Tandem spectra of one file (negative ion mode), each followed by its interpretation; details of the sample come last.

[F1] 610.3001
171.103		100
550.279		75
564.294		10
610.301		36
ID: Ion formula probably C27H49NO12P-.
Peaks:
  610.301 = C27H49NO12P- (precursor)
  564.294 = C26H47NO10P- (loss of CH2O2)
  550.279 = C25H45NO10P- (loss of C2H4O2)
  171.103 = C9H15O3-

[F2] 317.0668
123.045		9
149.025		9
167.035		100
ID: [M-H]- of C16H14O7: Cc1cc(O)cc(O)c1C(=O)Oc1cc(O)cc(C)c1C(=O)O, or an isomer much like it. Class: Depsides and depsidones.
Peaks:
  167.035 = C8H7O4- (loss of C8H6O3)
  149.025 = C8H5O3- (loss of C8H8O4)
  123.045 = C7H7O2- (loss of C9H6O5)
Structure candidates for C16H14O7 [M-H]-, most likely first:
  Lecanoric Acid, Cc1cc(OC(=O)c2c(C)cc(O)cc2O)cc(O)c1C(=O)O (0.30)
  Cc1cc(O)cc(O)c1C(=O)Oc1cc(O)cc(C)c1C(=O)O (0.08)
  not listed (0.62)

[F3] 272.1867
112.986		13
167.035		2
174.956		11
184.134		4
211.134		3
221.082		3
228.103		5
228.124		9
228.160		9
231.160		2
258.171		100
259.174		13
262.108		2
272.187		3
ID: Ion formula probably C14H26NO4-.
Peaks:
  272.187 = C14H26NO4- (precursor)
  258.171 = C13H24NO4- (loss of CH2)
  228.160 = C12H22NO3- (loss of C2H4O)
  228.124 = C11H18NO4- (loss of C3H8)

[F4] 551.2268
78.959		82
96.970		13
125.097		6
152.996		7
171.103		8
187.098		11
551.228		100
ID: A weak lead: PA 21:3;O4, C24H41O12P, [M-H]-.
Peaks:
  551.228 = C24H40O12P- (precursor)
  187.098 = C9H15O4-
  171.103 = C9H15O3-
  152.996 = C3H6O5P-
  125.097 = C8H13O-
  96.970 = H2O4P-
  78.959 = O3P-

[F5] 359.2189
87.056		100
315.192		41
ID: Ion formula probably C17H31N2O6-. Class: Carboxylic acids and derivatives.
Peaks:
  315.192 = C15H27N2O5- (loss of C2H4O)
  87.056 = C3H7N2O-

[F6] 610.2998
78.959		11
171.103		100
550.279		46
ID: Ion formula probably C27H49NO12P-. Class: Glycerophospholipids.
Peaks:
  550.279 = C25H45NO10P- (loss of C2H4O2)
  171.103 = C9H15O3-
  78.959 = O3P-

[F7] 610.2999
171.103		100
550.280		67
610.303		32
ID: Ion formula probably C27H49NO12P-. Class: Glycerophospholipids.
Peaks:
  610.303 = C27H49NO12P- (precursor)
  550.280 = C25H45NO10P- (loss of C2H4O2)
  171.103 = C9H15O3-

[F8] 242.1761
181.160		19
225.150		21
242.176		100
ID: Ion C13H24NO3-, likely [M-H]- of C13H25NO3; structure open.
Peaks:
  242.176 = C13H24NO3- (precursor)
  225.150 = C13H21O3- (loss of NH3)
  181.160 = C12H21O- (loss of CH3NO2)

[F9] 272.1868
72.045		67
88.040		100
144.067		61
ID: Ion formula probably C14H26NO4-.
Peaks:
  144.067 = C6H10NO3- (loss of C8H16O)
  88.040 = C3H6NO2- (loss of C11H20O2)
  72.045 = C3H6NO-

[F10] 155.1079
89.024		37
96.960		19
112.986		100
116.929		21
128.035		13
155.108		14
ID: No annotation.

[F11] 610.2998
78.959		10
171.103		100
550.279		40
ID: Ion formula probably C27H49NO12P-. Class: Glycerophospholipids.
Peaks:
  550.279 = C25H45NO10P- (loss of C2H4O2)
  171.103 = C9H15O3-
  78.959 = O3P-

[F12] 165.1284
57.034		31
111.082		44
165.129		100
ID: Ion C11H17O-, likely [M-H]- of C11H18O; structure open.
Peaks:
  165.129 = C11H17O- (precursor)
  111.082 = C7H11O- (loss of C4H6)
  57.034 = C3H5O- (loss of C8H12)

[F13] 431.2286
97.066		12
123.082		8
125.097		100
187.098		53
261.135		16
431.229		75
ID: Ion formula probably C21H35O9-.
Peaks:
  431.229 = C21H35O9- (precursor)
  261.135 = C12H21O6- (loss of C9H14O3)
  187.098 = C9H15O4-
  125.097 = C8H13O-
  123.082 = C8H11O-
  97.066 = C6H9O-

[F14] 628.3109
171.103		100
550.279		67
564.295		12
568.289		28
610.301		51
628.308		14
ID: Ion formula probably C27H51NO13P-. Another ion of the same compound would help confirm this.
Peaks:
  628.308 = C27H51NO13P- (precursor)
  610.301 = C27H49NO12P- (loss of H2O)
  568.289 = C25H47NO11P- (loss of C2H4O2)
  564.295 = C26H47NO10P- (loss of CH2O2 + H2O)
  550.279 = C25H45NO10P- (loss of C2H6O3)
  171.103 = C9H15O3-

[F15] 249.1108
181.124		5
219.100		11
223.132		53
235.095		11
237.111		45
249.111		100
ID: Ion C12H18NaO4-, likely [M+Na-2H]- of C12H20O4; structure open. Another ion of the same compound would help confirm this.
Peaks:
  249.111 = C12H18NaO4- (precursor)
  235.095 = C11H16NaO4- (loss of CH2)
  219.100 = C11H16NaO3- (loss of CH2O)
  181.124 = C11H17O2- (loss of CHNaO2)

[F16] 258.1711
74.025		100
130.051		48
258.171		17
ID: Ion C13H24NO4-, likely [M-H]- of C13H25NO4; structure open. Class: Carboxylic acids and derivatives.
Peaks:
  258.171 = C13H24NO4- (precursor)
  130.051 = C5H8NO3- (loss of C8H16O)
  74.025 = C2H4NO2- (loss of C11H20O2)
Structure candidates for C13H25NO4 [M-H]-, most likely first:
  3-hydroxyundecanoyl glycine, CCCCCCCCC(O)CC(=O)NCC(=O)O (in silico) (0.11)
  not listed (0.89)

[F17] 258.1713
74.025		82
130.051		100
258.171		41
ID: Ion C13H24NO4-, likely [M-H]- of C13H25NO4; structure open. Class: Carboxylic acids and derivatives.
Peaks:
  258.171 = C13H24NO4- (precursor)
  130.051 = C5H8NO3- (loss of C8H16O)
  74.025 = C2H4NO2- (loss of C11H20O2)

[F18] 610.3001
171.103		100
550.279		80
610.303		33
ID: Ion formula probably C27H49NO12P-. Class: Glycerophospholipids.
Peaks:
  610.303 = C27H49NO12P- (precursor)
  550.279 = C25H45NO10P- (loss of C2H4O2)
  171.103 = C9H15O3-

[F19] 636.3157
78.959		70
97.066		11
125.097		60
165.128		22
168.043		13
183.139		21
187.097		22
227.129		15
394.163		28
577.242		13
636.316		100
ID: Ion formula probably C29H51NO12P-.
Peaks:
  636.316 = C29H51NO12P- (precursor)
  577.242 = C26H42O12P- (loss of C3H9N)
  394.163 = C16H29NO8P-
  227.129 = C12H19O4-
  187.097 = C9H15O4-
  183.139 = C11H19O2-
  168.043 = C4H11NO4P-
  165.128 = C11H17O-
  125.097 = C8H13O-
  97.066 = C6H9O-
  78.959 = O3P-

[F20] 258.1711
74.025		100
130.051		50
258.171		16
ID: Ion C13H24NO4-, likely [M-H]- of C13H25NO4; structure open.
Peaks:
  258.171 = C13H24NO4- (precursor)
  130.051 = C5H8NO3- (loss of C8H16O)
  74.025 = C2H4NO2- (loss of C11H20O2)
Structure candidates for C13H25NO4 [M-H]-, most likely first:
  3-hydroxyundecanoyl glycine, CCCCCCCCC(O)CC(=O)NCC(=O)O (in silico) (0.11)
  not listed (0.89)

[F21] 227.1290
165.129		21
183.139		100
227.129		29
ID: A weak lead: FA 12:2;O2, C12H20O4, [M-H]-.
Peaks:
  227.129 = C12H19O4- (precursor)
  183.139 = C11H19O2- (loss of CO2)
  165.129 = C11H17O- (loss of CH2O3)

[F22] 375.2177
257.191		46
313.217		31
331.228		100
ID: Ion C22H31O5-, likely [M-H]- of C22H32O5; structure open.
Peaks:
  331.228 = C21H31O3- (loss of CO2)
  313.217 = C21H29O2- (loss of CH2O3)
  257.191 = C18H25O- (loss of C4H6O4)

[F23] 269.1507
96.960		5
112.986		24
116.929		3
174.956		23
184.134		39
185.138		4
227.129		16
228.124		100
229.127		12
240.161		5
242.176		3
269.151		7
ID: Candidate ion formulas, none certain: C13H21N2O4- 0.50. Top candidate: [M-H]- of C13H22N2O4. Assuming C13H21N2O4-: assigned ions: 228.124 C11H18NO4-, 227.129 C12H19O4-, 184.134 C10H18NO2-.

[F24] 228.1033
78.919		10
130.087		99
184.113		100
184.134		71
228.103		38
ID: Ion C14H14NO2-, likely [M-H]- of C14H15NO2; structure open.

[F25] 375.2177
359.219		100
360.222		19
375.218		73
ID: Ion formula probably C22H31O5-. Some main peaks are unassigned, so the spectrum may be mixed.

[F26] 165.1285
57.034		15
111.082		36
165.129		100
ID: Ion C11H17O-, likely [M-H]- of C11H18O; structure open.
Peaks:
  165.129 = C11H17O- (precursor)
  111.082 = C7H11O- (loss of C4H6)
  57.034 = C3H5O- (loss of C8H12)

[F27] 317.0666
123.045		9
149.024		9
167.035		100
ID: [M-H]- of C16H14O7: Cc1cc(O)cc(O)c1C(=O)Oc1cc(O)cc(C)c1C(=O)O, or an isomer much like it. Class: Depsides and depsidones.
Peaks:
  167.035 = C8H7O4- (loss of C8H6O3)
  149.024 = C8H5O3- (loss of C8H8O4)
  123.045 = C7H7O2- (loss of C9H6O5)
Structure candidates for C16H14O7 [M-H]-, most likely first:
  Lecanoric Acid, Cc1cc(OC(=O)c2c(C)cc(O)cc2O)cc(O)c1C(=O)O (0.30)
  Cc1cc(O)cc(O)c1C(=O)Oc1cc(O)cc(C)c1C(=O)O (0.08)
  not listed (0.62)

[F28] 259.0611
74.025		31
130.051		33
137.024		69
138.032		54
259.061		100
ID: Ion formula probably C14H11O5-.
Peaks:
  259.061 = C14H11O5- (precursor)
  138.032 = C7H6O3-•
  137.024 = C7H5O3- (loss of C7H6O2)

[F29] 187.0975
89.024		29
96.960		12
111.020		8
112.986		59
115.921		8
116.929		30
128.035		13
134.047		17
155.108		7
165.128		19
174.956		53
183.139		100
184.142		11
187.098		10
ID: Ion formula probably C9H15O4-. Some main peaks are unassigned, so the spectrum may be mixed.
